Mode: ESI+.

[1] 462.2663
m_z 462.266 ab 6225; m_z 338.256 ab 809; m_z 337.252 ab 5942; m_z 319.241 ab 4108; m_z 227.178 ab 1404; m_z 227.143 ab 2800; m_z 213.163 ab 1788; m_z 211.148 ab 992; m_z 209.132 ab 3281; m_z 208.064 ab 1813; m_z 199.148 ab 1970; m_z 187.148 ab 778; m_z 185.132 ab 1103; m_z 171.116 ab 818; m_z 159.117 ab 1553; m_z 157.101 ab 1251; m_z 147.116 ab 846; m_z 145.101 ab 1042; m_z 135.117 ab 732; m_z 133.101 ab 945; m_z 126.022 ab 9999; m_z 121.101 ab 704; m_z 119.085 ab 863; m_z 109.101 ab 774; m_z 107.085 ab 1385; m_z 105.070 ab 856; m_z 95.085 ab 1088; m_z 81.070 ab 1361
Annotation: Best ion formula, uncertain: C26H40NO4S+. Retention time: 229 s.
Assigned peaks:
81.070 C6H9+
95.085 C7H11+
105.070 C8H9+
107.085 C8H11+
109.101 C8H13+
119.085 C9H11+
121.101 C9H13+
126.022 C2H8NO3S+
133.101 C10H13+
135.117 C10H15+
145.101 C11H13+
147.116 C11H15+
157.101 C12H13+
159.117 C12H15+
171.116 C13H15+
185.132 C14H17+
187.148 C14H19+
199.148 C15H19+
208.064 C7H14NO4S+
209.132 C16H17+
211.148 C16H19+
213.163 C16H21+
227.143 C16H19O+
319.241 C24H31+
337.252 C24H33O+
462.266 C26H40NO4S+ (precursor)

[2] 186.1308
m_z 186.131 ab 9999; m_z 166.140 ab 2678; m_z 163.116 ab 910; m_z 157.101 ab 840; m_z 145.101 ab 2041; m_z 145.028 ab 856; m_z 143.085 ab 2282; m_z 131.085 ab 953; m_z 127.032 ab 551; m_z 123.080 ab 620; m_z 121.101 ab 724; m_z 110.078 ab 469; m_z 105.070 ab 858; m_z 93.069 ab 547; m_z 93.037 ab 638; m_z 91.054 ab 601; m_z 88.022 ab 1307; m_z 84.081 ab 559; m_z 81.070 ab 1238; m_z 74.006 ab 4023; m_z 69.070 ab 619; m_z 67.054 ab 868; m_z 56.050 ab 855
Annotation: Best ion formula, uncertain: C10H20NS+. Retention time: 228 s.

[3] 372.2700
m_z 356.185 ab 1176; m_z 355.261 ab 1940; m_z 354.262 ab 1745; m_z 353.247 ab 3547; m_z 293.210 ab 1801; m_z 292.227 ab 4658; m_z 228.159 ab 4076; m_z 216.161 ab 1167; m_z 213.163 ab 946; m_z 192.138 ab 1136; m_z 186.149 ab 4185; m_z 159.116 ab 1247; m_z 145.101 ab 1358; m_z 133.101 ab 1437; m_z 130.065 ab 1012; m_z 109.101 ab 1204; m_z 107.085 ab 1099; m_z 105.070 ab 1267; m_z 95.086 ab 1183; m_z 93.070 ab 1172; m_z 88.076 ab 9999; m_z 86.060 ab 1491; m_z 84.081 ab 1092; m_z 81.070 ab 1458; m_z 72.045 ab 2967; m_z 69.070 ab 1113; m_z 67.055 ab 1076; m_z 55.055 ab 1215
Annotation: Fragments with one fitting formula: 159.116 C12H15+, 145.101 C11H13+, 133.101 C10H13+, 130.065 C9H8N+, 109.101 C8H13+, 107.085 C8H11+, 105.070 C8H9+, 95.086 C7H11+, 93.070 C7H9+, 88.076 C4H10NO+, 86.060 C4H8NO+, 84.081 C5H10N+, 81.070 C6H9+, 72.045 C3H6NO+, 69.070 C5H9+, 67.055 C5H7+, 55.055 C4H7+. No formula scored well. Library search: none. Retention time: 227 s.

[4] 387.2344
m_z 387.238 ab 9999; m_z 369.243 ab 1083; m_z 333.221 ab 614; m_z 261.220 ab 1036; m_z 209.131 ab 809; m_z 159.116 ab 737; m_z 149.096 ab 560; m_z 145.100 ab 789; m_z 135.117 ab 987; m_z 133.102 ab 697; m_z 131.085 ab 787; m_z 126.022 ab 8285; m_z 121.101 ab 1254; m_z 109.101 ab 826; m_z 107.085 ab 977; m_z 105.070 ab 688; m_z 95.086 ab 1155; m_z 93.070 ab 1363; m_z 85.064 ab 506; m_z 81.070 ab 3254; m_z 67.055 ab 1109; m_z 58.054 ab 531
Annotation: Fragments with one fitting formula: 159.116 C12H15+, 149.096 C10H13O+, 135.117 C10H15+, 133.102 C10H13+, 131.085 C10H11+, 121.101 C9H13+, 109.101 C8H13+, 107.085 C8H11+, 105.070 C8H9+, 95.086 C7H11+, 93.070 C7H9+, 81.070 C6H9+, 67.055 C5H7+. No formula scored well. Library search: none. Retention time: 237 s.

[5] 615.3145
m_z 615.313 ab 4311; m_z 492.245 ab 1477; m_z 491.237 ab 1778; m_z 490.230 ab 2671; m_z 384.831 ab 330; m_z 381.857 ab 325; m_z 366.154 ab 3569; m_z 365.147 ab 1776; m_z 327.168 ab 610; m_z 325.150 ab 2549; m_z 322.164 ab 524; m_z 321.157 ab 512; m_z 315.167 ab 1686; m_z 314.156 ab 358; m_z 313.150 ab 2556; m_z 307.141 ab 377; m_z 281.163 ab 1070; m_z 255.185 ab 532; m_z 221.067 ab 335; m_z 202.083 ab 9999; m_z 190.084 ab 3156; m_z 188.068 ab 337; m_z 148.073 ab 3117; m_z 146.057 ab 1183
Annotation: [M+Na]+ of C33H44N4O6; best candidate, uncertain: Urobilinogen, CCC1=C(C)C(Cc2[nH]c(Cc3[nH]c(CC4NC(=O)C(C)=C4CC)c(C)c3CCC(=O)O)c(CCC(=O)O)c2C)NC1=O. Class: Tetrapyrroles and derivatives. Retention time: 232 s.
Structure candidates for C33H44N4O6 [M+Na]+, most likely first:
Urobilinogen, CCC1=C(C)C(Cc2[nH]c(Cc3[nH]c(CC4NC(=O)C(C)=C4CC)c(C)c3CCC(=O)O)c(CCC(=O)O)c2C)NC1=O, p=62%
CCC1=C(C)C(Cc2[nH]c(Cc3[nH]c(CC4NC(=O)C(CC)=C4C)c(C)c3CCC(=O)O)c(CCC(=O)O)c2C)NC1=O, p=4%
none of these, p=34%
Assigned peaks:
146.057 C7H9NNaO+
148.073 C7H11NNaO+
190.084 C9H13NNaO2+
202.083 C10H13NNaO2+
255.185 C17H23N2+
281.163 C16H22N2NaO+
313.150 C13H21N4O5+
322.164 C17H24NO5+
325.150 C14H21N4O5+
327.168 C17H24N2NaO3+
490.230 C26H33N3NaO5+
491.237 C26H34N3NaO5+•
492.245 C26H35N3NaO5+
615.313 C33H44N4NaO6+ (precursor)

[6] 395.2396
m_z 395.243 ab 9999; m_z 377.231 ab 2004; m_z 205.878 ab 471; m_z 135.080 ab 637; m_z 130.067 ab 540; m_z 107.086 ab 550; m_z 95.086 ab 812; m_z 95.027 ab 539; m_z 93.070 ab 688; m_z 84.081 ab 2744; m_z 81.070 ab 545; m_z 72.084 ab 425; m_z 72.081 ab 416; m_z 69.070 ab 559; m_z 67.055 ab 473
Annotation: Fragments with one fitting formula: 135.080 C9H11O+, 107.086 C8H11+, 95.086 C7H11+, 93.070 C7H9+, 84.081 C5H10N+, 81.070 C6H9+, 72.081 C4H10N+, 69.070 C5H9+, 67.055 C5H7+. No formula scored well. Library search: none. Retention time: 228 s.

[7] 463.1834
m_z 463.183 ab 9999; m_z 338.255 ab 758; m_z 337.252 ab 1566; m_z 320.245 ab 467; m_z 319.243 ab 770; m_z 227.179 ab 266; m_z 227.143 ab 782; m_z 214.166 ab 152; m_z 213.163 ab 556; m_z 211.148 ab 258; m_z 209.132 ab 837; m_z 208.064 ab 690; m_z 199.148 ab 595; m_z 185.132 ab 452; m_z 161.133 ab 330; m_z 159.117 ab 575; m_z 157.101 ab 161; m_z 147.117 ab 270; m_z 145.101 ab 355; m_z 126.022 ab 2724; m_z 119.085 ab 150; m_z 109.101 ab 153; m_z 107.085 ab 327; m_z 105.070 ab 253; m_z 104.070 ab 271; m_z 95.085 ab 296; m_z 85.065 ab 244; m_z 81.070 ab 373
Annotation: [M+Na]+ of C24H28N2O6, probably Diferuloyl putrescine, COc1cc(C=CC(=O)NCCCCNC(=O)C=Cc2ccc(O)c(OC)c2)ccc1O. Class: Cinnamic acids and derivatives. Another ion of the same compound would help confirm this. Retention time: 228 s.
Assigned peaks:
81.070 C6H9+
85.065 C5H9O+
95.085 C7H11+
104.070 C4H10NO2+
105.070 C8H9+
107.085 C8H11+
109.101 C8H13+
119.085 C9H11+
145.101 C11H13+
147.117 C11H15+
157.101 C12H13+
159.117 C12H15+
161.133 C12H17+
185.132 C14H17+
199.148 C15H19+
208.064 C13H8N2O+•
209.132 C16H17+
211.148 C16H19+
213.163 C16H21+
227.143 C16H19O+
227.179 C17H23+
463.183 C24H28N2NaO6+ (precursor)

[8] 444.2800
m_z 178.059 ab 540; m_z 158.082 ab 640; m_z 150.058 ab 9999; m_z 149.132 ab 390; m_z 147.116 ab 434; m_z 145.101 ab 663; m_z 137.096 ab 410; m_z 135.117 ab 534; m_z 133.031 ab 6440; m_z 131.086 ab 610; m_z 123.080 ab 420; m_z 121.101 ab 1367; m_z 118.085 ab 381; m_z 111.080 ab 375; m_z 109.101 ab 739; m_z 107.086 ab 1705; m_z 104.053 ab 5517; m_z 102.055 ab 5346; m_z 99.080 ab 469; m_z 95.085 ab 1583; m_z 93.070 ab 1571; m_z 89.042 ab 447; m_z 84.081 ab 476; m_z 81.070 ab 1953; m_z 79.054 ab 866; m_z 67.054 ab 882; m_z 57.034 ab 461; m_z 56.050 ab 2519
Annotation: Fragments with one fitting formula: 158.082 C7H12NO3+, 145.101 C11H13+, 135.117 C10H15+, 131.086 C10H11+, 121.101 C9H13+, 109.101 C8H13+, 107.086 C8H11+, 102.055 C4H8NO2+, 95.085 C7H11+, 93.070 C7H9+, 81.070 C6H9+, 79.054 C6H7+, 67.054 C5H7+, 56.050 C3H6N+. No formula scored well. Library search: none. Retention time: 231 s.

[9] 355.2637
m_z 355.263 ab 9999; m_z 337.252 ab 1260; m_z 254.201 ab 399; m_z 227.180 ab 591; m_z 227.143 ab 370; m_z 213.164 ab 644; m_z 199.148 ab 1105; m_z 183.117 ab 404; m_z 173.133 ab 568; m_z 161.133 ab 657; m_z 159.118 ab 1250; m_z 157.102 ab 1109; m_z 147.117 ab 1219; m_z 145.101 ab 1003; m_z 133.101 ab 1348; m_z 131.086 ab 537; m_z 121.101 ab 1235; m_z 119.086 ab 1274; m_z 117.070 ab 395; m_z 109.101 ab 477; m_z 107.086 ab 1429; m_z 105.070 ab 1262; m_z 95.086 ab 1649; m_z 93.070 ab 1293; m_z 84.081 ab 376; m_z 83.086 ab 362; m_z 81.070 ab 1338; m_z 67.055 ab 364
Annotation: Fragments with one fitting formula: 161.133 C12H17+, 157.102 C12H13+, 147.117 C11H15+, 145.101 C11H13+, 133.101 C10H13+, 131.086 C10H11+, 121.101 C9H13+, 119.086 C9H11+, 117.070 C9H9+, 109.101 C8H13+, 107.086 C8H11+, 105.070 C8H9+, 95.086 C7H11+, 93.070 C7H9+, 84.081 C5H10N+, 83.086 C6H11+, 81.070 C6H9+, 67.055 C5H7+. No formula scored well. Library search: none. Retention time: 239 s.

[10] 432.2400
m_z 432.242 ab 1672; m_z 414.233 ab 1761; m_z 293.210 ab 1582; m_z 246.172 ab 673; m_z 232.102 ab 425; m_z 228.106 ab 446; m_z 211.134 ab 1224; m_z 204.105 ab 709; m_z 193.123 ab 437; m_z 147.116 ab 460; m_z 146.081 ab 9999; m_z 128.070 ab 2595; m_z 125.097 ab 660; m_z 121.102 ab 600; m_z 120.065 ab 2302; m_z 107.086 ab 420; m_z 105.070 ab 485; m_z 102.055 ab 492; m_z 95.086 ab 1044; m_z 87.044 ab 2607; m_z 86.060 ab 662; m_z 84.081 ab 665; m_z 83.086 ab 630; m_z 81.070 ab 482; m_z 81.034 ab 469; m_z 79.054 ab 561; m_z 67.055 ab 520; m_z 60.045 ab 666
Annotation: Fragments with one fitting formula: 146.081 C6H12NO3+, 128.070 C6H10NO2+, 125.097 C8H13O+, 121.102 C9H13+, 120.065 C4H10NO3+, 95.086 C7H11+, 87.044 C4H7O2+, 86.060 C4H8NO+, 84.081 C5H10N+, 83.086 C6H11+, 79.054 C6H7+, 67.055 C5H7+. Candidate ion formulas, none certain: C21H38NO6S+ 0.40. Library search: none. Retention time: 235 s.

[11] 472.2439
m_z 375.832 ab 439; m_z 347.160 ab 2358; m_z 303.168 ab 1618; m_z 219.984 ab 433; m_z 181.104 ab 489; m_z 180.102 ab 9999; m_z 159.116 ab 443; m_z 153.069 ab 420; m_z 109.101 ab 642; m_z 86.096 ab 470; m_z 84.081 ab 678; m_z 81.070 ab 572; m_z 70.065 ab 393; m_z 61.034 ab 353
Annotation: Best ion formula, uncertain: C25H34N3O6+. Another ion of the same compound would help confirm this. Retention time: 230 s.
Assigned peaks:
81.070 C6H9+
84.081 C5H10N+
86.096 C5H12N+
109.101 C8H13+
153.069 C12H9+
159.116 C12H15+
180.102 C10H14NO2+
347.160 C18H23N2O5+

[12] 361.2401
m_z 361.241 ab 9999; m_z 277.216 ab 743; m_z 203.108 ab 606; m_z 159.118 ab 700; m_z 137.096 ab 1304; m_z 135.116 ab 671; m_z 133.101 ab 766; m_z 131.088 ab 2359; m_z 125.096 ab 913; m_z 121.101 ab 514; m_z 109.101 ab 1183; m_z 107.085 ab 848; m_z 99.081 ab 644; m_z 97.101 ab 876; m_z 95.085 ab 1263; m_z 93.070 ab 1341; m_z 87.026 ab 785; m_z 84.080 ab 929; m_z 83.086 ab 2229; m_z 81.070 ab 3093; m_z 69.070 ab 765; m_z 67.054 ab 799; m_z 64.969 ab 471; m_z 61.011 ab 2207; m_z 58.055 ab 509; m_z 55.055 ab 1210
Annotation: Fragments with one fitting formula: 137.096 C9H13O+, 135.116 C10H15+, 133.101 C10H13+, 125.096 C8H13O+, 121.101 C9H13+, 109.101 C8H13+, 107.085 C8H11+, 99.081 C6H11O+, 97.101 C7H13+, 95.085 C7H11+, 93.070 C7H9+, 84.080 C5H10N+, 83.086 C6H11+, 81.070 C6H9+, 69.070 C5H9+, 67.054 C5H7+, 55.055 C4H7+. No formula scored well. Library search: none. Retention time: 237 s.

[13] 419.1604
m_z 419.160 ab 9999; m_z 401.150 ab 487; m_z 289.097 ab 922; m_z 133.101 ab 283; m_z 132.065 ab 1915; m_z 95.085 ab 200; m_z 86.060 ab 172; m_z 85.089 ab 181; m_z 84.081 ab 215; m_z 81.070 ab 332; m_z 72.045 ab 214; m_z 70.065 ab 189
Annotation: C19H28N2NaO5S+; most likely C19H28N2O5S as [M+Na]+. No structure assigned. This scan alone may not settle the call. Retention time: 234 s.
Structure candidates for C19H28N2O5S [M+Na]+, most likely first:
CC(C)(CO)C(O)C(=O)NCCC(=O)NCCSC(=O)Cc1ccccc1 (in silico), p=17%
none of these, p=83%
Assigned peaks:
70.065 C4H8N+
72.045 C3H6NO+
81.070 C6H9+
84.081 C5H10N+
86.060 C4H8NO+
95.085 C7H11+
132.065 C5H10NO3+
133.101 C10H13+
289.097 C13H18N2NaO2S+
401.150 C19H26N2NaO4S+
419.160 C19H28N2NaO5S+ (precursor)

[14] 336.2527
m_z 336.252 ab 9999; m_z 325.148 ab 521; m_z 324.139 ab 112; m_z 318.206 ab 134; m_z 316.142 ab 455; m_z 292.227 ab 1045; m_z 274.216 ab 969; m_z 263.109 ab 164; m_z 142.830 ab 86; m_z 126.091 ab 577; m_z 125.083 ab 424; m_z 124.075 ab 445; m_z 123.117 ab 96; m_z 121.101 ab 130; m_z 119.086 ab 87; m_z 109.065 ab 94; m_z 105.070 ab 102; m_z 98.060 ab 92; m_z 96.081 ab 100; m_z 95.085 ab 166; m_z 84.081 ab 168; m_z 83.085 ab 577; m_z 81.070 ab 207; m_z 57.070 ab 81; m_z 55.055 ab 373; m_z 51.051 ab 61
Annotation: C20H34NO3+; most likely C20H33NO3 as [M+H]+. No structure assigned. Retention time: 231 s.
Assigned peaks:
55.055 C4H7+
57.070 C4H9+
81.070 C6H9+
83.085 C6H11+
84.081 C5H10N+
95.085 C7H11+
96.081 C6H10N+
98.060 C5H8NO+
105.070 C8H9+
109.065 C7H9O+
119.086 C9H11+
121.101 C9H13+
123.117 C9H15+
124.075 C7H10NO+
126.091 C7H12NO+
274.216 C18H28NO+
292.227 C18H30NO2+
336.252 C20H34NO3+ (precursor)

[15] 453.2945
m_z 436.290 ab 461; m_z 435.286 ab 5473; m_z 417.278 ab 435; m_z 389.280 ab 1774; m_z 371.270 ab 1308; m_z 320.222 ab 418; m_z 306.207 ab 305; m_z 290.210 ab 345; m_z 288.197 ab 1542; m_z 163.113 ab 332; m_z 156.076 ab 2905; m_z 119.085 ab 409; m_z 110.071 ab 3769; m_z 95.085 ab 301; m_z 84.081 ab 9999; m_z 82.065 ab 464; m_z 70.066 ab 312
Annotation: Neutral losses: CH2O2 + H2O to 389.280. Fragments with one fitting formula: 156.076 C6H10N3O2+, 110.071 C5H8N3+, 84.081 C5H10N+. No formula scored well. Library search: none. Retention time: 227 s.

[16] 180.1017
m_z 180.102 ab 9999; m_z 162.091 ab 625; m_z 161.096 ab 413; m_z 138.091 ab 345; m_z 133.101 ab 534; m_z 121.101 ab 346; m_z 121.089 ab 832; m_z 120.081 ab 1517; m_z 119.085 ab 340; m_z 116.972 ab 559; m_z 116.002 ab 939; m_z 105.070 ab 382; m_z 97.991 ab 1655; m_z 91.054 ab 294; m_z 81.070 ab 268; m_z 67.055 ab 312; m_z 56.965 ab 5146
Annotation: The ion is C10H14NO2+. Retention time: 236 s.

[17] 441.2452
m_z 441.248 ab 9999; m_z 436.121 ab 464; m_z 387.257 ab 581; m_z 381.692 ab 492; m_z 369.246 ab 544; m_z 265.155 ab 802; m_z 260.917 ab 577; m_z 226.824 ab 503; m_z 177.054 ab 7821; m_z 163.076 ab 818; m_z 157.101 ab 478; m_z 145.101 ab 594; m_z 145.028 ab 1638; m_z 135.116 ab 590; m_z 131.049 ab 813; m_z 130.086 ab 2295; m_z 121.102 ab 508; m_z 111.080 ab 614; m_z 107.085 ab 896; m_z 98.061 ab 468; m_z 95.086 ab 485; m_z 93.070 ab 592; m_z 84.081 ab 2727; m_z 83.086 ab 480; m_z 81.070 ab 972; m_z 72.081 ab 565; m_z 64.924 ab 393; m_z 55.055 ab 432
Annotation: Fragments with one fitting formula: 157.101 C12H13+, 145.101 C11H13+, 135.116 C10H15+, 130.086 C6H12NO2+, 121.102 C9H13+, 111.080 C7H11O+, 107.085 C8H11+, 95.086 C7H11+, 93.070 C7H9+, 84.081 C5H10N+, 83.086 C6H11+, 81.070 C6H9+, 72.081 C4H10N+. No formula scored well. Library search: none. Retention time: 239 s.

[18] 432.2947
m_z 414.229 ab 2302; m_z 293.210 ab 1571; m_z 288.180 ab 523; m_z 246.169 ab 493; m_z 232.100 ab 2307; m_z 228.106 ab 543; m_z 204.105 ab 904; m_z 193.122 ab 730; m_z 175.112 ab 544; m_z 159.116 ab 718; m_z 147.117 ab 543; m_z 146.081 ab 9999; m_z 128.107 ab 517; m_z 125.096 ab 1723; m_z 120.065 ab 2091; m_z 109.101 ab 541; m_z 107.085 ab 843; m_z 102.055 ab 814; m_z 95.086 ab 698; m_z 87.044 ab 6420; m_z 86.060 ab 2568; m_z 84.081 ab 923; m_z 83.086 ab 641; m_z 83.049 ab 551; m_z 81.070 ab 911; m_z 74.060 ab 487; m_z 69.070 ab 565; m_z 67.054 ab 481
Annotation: Best ion formula, uncertain: C22H42NO7+. This scan alone may not settle the call. Retention time: 234 s.
Assigned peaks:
67.054 C5H7+
69.070 C5H9+
74.060 C3H8NO+
81.070 C6H9+
83.049 C5H7O+
83.086 C6H11+
84.081 C5H10N+
86.060 C4H8NO+
87.044 C4H7O2+
95.086 C7H11+
102.055 C4H8NO2+
107.085 C8H11+
109.101 C8H13+
120.065 C4H10NO3+
125.096 C8H13O+
128.107 C7H14NO+
146.081 C6H12NO3+
147.117 C11H15+
159.116 C12H15+
175.112 C12H15O+
193.122 C12H17O2+
288.180 C14H26NO5+

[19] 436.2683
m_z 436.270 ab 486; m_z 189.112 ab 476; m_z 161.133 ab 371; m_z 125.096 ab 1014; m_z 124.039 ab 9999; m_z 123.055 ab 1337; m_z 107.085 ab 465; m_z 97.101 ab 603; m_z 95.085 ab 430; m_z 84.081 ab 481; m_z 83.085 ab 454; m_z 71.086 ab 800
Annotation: Best ion formula, uncertain: C24H38NO6+. The call may need more than this one scan. Retention time: 236 s.
Assigned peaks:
71.086 C5H11+
83.085 C6H11+
95.085 C7H11+
97.101 C7H13+
107.085 C8H11+
125.096 C8H13O+
189.112 C9H17O4+
436.270 C24H38NO6+ (precursor)

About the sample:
Organism: Mus musculus
MS platform: Q Exactive
Run details: method: C18 reverse phase, positive mode, Q Exactive; material: stool; strain: C57BL/6N; sleep: ad libitum; latitude and longitude as deposited: 42.06 N, 87.67 W; time: necropsy; treatment: MV; extract: methanol-water (1:1)
Project: ONR Primary - Stool
